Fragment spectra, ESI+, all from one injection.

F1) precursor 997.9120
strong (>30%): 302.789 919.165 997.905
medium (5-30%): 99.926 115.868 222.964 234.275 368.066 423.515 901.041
Tentative composition C63H122NaO6+. This ion alone may not settle the call. Some main peaks are unassigned, so the spectrum may be mixed. Eluted at 1412 s. Collision energy 30.

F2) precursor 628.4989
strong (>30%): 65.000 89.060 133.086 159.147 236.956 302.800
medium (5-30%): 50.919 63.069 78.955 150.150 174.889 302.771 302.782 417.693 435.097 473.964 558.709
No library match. No confident formula. Eluted at 1412 s. Collision energy 30.

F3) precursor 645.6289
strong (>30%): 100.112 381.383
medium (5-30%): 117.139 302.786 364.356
Ion formula C42H81N2O2+; adduct and structure open. Eluted at 1413 s. Collision energy 30.

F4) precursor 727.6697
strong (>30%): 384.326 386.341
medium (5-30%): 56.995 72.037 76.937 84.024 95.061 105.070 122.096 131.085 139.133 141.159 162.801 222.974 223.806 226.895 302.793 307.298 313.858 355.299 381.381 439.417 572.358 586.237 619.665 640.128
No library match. No confident formula. Eluted at 1413 s. Collision energy 30.

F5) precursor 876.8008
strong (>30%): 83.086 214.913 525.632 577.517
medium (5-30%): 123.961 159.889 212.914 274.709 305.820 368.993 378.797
Ion formula C55H106NO6+; adduct and structure open. Some main peaks are unassigned, so the spectrum may be mixed. Eluted at 1413 s. Collision energy 30.

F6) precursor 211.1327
strong (>30%): 105.034 [C7H5O+ loss of C5H14O2] 149.060 [C9H9O2+ loss of C3H10O] 211.133 [C12H19O3+ (precursor)]
medium (5-30%): 91.054 [C7H7+ loss of C5H12O3] 123.080 [C8H11O+ loss of C4H8O2] 151.075 [C9H11O2+ loss of C3H8O] 151.111 [C10H15O+ loss of C2H4O2] 153.091 [C9H13O2+ loss of C3H6O] 193.123 [C12H17O2+ loss of H2O]
weak (<5%): 128.019 133.101 [C10H13+ loss of C2H6O3] 165.127 [C11H17O+ loss of CH2O2]
Likely formula C12H18O3 ([M+H]+, ion C12H19O3+). Confidence 0.89. Eluted at 1413 s. Collision energy 30.

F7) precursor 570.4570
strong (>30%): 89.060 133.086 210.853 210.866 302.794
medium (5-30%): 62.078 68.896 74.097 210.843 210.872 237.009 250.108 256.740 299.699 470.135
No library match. No confident formula. Eluted at 1414 s. Collision energy 30.

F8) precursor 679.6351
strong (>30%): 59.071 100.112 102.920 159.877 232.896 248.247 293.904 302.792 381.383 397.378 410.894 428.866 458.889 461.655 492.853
Likely inorganic or metal-containing ion. Confidence 0.65. Eluted at 1414 s. Collision energy 30.

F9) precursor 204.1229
strong (>30%): 51.979 72.045 [C3H6NO+ loss of C6H12O3] 73.029 [C3H5O2+ loss of C6H13NO2] 78.963 90.055 [C3H8NO2+ loss of C6H10O2] 123.081 [C8H11O+ loss of CH7NO3] 137.060 [C8H9O2+ loss of CH9NO2] 145.049 [C6H9O4+ loss of C3H9N] 148.093 148.120 156.077 169.086 [C9H13O3+ loss of H2O + NH3] 187.096 [C9H15O4+ loss of NH3]
medium (5-30%): 135.008
Tentative composition C9H18NO4+. Confidence 0.79. The spectrum may be mixed. Eluted at 1415 s. Collision energy 30.

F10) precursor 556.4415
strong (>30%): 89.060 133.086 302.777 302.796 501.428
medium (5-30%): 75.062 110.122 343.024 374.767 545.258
Tentative composition C28H62NO9+. Some main peaks are unassigned, so the spectrum may be mixed. Eluted at 1415 s. Collision energy 30.

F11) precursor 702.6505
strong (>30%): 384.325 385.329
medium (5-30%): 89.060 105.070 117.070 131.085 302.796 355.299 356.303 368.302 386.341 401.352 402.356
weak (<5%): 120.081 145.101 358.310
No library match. No confident formula. The spectrum may be mixed. Eluted at 1418 s. Collision energy 30.

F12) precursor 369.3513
strong (>30%): 147.117 [C11H15+] 161.132 [C12H17+] 369.351 [C27H45+ (precursor)]
medium (5-30%): 67.055 [C5H7+] 69.070 [C5H9+] 71.086 [C5H11+] 81.070 [C6H9+] 83.086 [C6H11+] 93.070 [C7H9+] 95.086 [C7H11+] 97.101 [C7H13+] 107.086 [C8H11+] 109.101 [C8H13+] 119.086 [C9H11+] 121.101 [C9H13+] 123.117 [C9H15+] 133.101 [C10H13+] 135.117 [C10H15+] 149.132 [C11H17+] 161.125 163.148 [C12H19+] 175.148 [C13H19+ loss of C14H26] 187.148 [C14H19+ loss of C13H26] 189.164 [C14H21+ loss of C13H24] 201.164 [C15H21+ loss of C12H24] 203.180 [C15H23+ loss of C12H22] 215.179 [C16H23+ loss of C11H22] 217.195 [C16H25+ loss of C11H20] 229.194 233.227 [C17H29+ loss of C10H16] 243.210 [C18H27+ loss of C9H18] 257.227 [C19H29+ loss of C8H16] 259.241 273.257 [C20H33+ loss of C7H12] 287.273 302.795
[M+H-2H2O]+ of C27H48O2; a weak lead is 5-beta-cholestan-3-beta,6-beta-diol, CC(C)CCCC(C)C1CCC2C3CC(O)C4CC(O)CCC4(C)C3CCC12C or something close to it. Class: Steroids and steroid derivatives. Confidence 0.67. Eluted at 1418 s. Collision energy 30.
Possible structures (probability): Cholesterol, CC(C)CCCC(C)C1CCC2C3CC=C4CC(O)CCC4(C)C3CCC12C as [M+H-H2O]+, p=30% | 5-beta-cholestan-3-beta,6-beta-diol, CC(C)CCCC(C)C1CCC2C3CC(O)C4CC(O)CCC4(C)C3CCC12C as [M+H-2H2O]+, p=5% | not listed, p=65%

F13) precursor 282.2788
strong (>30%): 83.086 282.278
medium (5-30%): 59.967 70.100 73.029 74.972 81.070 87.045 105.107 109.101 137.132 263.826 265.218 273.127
Ion formula C18H36NO+; adduct and structure open. Eluted at 1419 s. Collision energy 30.

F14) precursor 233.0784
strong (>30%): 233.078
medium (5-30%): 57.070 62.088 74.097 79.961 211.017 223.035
Ion formula C11H14NaO4+; adduct and structure open. This ion alone may not settle the call. Eluted at 1421 s. Collision energy 30.

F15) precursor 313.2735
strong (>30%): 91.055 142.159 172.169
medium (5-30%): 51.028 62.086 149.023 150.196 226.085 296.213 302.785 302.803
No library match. No confident formula. The spectrum may be mixed. Eluted at 1421 s. Collision energy 30.

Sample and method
MS platform: Thermo Q Exactive HF-X Orbitrap
Study design: Hep3B liver cells expressing wild type or I148M mutant PNPLA3 were grown with or without oleic acid to study effects on the cellular lipidome. The design crosses genotype with oleic acid supplementation, with three biological replicates and technical injections each.
Method: data-dependent MS2, positive mode
Run type: pooled QC
Sample: chromatography: Reversed phase; Thermo Accucore C30 (150 x 2.1mm,2.6um); material: Hep3B Cells
Data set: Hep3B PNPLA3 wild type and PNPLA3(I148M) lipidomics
